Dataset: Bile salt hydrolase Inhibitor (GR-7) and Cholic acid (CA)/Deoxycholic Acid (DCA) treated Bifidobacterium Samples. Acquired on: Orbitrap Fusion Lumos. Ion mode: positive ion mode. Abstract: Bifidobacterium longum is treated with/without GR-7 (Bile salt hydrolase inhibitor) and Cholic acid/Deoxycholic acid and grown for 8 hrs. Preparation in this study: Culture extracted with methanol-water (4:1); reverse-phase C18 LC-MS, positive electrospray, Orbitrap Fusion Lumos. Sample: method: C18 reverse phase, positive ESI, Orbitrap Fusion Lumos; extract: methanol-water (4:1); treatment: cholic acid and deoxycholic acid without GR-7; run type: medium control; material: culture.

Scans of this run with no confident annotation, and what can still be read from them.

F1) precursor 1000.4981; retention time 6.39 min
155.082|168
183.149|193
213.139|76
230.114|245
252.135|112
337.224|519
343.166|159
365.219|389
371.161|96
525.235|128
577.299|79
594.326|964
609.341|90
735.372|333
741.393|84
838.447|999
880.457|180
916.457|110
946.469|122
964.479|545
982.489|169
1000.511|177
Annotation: Precursor loses H2O to 982.489, C6H10O5 to 838.447. Low-mass fragments fit 155.082 C7H11N2O2+.

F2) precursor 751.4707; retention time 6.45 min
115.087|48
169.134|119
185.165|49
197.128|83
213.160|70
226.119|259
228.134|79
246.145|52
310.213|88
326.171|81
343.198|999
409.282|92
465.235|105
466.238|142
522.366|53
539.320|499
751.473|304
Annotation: Peaks explained: 226.119 C10H16N3O3+, 169.134 C9H17N2O+. C36H63N8O9+; most likely C36H62N8O9 as [M+H]+. No structure assigned. Class: Carboxylic acids and derivatives.

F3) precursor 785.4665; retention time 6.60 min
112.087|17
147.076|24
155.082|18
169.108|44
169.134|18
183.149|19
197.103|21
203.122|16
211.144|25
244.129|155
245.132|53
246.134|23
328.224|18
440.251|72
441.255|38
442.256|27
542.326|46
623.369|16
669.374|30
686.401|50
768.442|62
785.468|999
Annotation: Low-mass fragments fit 169.108 C7H13N4O+, 155.082 C7H11N2O2+, 147.076 C5H11N2O3+.
